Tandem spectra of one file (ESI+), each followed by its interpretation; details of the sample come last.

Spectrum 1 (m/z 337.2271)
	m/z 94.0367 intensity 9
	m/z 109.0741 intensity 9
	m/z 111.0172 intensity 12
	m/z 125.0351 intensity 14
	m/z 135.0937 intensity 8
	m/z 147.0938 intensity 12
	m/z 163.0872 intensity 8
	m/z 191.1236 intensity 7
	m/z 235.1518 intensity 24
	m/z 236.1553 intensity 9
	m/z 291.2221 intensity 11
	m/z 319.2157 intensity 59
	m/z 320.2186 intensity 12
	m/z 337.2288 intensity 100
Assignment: Precursor loses H2O to 319.2157, CH2O2 to 291.2221. No formula scored well. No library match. Elutes at 326 s.

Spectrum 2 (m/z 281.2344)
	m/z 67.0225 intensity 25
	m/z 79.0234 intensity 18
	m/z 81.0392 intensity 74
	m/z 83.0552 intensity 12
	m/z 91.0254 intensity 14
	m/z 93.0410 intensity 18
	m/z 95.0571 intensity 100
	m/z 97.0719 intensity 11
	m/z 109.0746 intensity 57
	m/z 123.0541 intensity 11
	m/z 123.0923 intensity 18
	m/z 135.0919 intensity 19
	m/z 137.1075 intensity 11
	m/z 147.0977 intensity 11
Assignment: Fragments with one fitting formula: 137.1075 C8H13N2+, 135.0919 C8H11N2+, 123.0923 C7H11N2+. No formula scored well. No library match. Elutes at 339 s.

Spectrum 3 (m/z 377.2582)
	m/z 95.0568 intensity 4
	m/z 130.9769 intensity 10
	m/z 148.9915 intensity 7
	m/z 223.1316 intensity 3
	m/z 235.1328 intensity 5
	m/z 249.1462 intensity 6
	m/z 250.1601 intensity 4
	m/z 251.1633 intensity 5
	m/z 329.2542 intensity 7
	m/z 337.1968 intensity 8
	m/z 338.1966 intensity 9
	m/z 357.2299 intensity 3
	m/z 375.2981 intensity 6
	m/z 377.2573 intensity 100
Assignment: Precursor loses CH4S to 329.2542. No formula scored well. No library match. Elutes at 344 s.

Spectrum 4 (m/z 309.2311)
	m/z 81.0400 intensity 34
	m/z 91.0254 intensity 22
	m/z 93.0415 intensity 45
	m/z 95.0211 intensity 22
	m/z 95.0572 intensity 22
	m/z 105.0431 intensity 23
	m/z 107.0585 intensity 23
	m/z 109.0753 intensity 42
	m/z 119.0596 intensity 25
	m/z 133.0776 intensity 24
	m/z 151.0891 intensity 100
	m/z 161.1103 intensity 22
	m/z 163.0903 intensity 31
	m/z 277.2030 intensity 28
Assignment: Fragments with one fitting formula: 119.0596 C7H7N2+, 109.0753 C6H9N2+. No formula scored well. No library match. Elutes at 348 s.

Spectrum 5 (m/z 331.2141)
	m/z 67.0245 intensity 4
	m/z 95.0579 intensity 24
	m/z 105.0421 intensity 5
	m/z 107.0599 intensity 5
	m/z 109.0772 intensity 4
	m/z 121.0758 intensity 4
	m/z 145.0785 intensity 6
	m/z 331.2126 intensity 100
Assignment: Fragments with one fitting formula: 121.0758 C7H9N2+, 107.0599 C6H7N2+. No formula scored well. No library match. Elutes at 351 s.

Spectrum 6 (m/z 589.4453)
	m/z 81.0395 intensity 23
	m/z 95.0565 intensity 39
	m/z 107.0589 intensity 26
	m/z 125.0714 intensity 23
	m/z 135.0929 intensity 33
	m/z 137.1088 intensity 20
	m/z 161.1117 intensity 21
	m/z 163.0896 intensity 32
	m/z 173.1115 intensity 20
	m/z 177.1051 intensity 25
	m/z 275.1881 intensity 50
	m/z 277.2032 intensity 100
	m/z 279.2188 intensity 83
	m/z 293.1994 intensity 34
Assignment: Fragments with one fitting formula: 125.0714 C6H9N2O+. No formula scored well. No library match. Elutes at 352 s.

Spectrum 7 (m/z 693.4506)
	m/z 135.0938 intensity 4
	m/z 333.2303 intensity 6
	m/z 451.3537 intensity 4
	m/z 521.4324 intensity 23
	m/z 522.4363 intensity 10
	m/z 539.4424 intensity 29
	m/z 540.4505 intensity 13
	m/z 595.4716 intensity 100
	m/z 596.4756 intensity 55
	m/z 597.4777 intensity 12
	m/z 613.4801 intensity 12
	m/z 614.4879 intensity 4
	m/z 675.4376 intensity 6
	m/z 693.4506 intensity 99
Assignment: Best ion formula, uncertain: C39H66O8P+. This scan alone may not settle the call. Elutes at 356 s.

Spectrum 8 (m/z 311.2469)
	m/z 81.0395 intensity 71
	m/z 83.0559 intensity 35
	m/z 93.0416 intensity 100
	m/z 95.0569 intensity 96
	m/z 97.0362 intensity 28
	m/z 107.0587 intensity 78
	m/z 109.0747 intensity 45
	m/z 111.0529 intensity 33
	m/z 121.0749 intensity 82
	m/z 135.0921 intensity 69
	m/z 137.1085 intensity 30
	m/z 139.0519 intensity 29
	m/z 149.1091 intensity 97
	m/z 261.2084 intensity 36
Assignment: Fragments with one fitting formula: 135.0921 C8H11N2+. No formula scored well. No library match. Elutes at 357 s.

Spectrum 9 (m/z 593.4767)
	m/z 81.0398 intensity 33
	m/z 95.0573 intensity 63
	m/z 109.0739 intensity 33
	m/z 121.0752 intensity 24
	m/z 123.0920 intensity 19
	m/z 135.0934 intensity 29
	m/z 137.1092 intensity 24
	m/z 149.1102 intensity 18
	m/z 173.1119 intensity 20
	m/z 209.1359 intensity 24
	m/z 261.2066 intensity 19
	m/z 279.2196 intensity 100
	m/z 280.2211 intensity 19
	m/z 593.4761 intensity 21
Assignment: Fragments with one fitting formula: 123.0920 C7H11N2+, 121.0752 C7H9N2+. No formula scored well. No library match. Elutes at 364 s.

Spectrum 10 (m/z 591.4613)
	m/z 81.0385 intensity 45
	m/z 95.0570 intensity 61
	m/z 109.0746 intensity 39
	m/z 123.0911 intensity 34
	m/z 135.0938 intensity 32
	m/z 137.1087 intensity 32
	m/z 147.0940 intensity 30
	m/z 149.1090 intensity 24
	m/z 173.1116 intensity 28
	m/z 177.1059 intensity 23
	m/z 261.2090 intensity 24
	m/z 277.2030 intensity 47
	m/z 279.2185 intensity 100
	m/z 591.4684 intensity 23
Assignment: Fragments with one fitting formula: 123.0911 C7H11N2+. No formula scored well. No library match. Elutes at 366 s.

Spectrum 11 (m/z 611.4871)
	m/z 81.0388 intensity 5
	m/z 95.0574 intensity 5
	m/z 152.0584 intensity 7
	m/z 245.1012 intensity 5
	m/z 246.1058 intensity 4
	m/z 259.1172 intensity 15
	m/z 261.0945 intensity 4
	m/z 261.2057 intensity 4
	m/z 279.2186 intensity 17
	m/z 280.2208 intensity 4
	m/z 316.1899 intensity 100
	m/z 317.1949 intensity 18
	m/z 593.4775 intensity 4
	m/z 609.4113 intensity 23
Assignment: No formula scored well. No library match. Elutes at 368 s.

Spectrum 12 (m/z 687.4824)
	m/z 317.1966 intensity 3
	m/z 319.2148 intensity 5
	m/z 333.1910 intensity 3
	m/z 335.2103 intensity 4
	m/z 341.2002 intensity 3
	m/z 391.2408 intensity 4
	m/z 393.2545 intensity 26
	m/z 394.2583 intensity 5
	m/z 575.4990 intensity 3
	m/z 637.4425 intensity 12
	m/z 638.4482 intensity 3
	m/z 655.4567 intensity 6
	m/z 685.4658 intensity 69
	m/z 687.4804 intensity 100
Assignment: No formula scored well. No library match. Elutes at 374 s.

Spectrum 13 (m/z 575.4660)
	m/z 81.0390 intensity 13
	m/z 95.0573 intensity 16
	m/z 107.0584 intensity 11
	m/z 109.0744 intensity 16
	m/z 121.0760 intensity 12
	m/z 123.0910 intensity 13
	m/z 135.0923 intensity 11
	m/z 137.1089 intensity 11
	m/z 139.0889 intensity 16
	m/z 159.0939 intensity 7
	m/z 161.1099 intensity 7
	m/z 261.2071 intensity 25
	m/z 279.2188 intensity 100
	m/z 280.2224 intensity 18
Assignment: Fragments with one fitting formula: 123.0910 C7H11N2+, 121.0760 C7H9N2+. No formula scored well. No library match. Elutes at 381 s.

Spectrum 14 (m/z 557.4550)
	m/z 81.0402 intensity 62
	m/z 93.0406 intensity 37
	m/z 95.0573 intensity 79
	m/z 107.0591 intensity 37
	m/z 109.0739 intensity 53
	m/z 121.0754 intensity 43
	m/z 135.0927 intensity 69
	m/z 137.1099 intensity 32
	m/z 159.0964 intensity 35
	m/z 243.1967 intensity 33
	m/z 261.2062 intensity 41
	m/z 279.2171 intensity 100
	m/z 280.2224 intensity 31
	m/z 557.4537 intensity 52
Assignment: Fragments with one fitting formula: 121.0754 C7H9N2+. No formula scored well. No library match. Elutes at 384 s.

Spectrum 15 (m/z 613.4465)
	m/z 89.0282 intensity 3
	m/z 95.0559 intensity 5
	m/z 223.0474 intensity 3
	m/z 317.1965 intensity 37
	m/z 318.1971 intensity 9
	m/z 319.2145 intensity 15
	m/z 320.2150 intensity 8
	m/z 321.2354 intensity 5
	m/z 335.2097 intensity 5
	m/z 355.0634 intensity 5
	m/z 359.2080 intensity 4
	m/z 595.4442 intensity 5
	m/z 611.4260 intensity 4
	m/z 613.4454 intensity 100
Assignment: Best ion formula, uncertain: C38H61O6+. This scan alone may not settle the call. Elutes at 389 s.

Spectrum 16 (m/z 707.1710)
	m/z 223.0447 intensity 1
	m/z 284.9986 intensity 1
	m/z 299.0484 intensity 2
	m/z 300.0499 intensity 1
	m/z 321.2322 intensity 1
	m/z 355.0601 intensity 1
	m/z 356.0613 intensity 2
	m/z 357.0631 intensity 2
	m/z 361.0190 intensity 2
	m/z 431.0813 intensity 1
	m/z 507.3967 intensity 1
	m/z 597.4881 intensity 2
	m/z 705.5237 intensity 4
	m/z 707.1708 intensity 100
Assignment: No formula scored well. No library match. Elutes at 416 s.

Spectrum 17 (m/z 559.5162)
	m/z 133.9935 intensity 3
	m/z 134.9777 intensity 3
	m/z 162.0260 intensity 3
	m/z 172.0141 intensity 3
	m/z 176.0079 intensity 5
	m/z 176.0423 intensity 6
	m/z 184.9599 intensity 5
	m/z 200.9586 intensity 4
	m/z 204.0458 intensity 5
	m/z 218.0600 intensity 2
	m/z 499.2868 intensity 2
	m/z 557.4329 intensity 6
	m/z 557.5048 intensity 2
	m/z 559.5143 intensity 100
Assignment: Likely inorganic or metal-containing ion. This scan alone may not settle the call. Confidence 0.77. Elutes at 509 s.

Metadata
Study organism: Several mushrooms species
Mass spectrometer: impact HD
Extract: methanol
Setting: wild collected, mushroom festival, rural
Material: mushroom fruiting body tissue
Title: Mount Pisgah Mushrooms 2019 Samples
Repository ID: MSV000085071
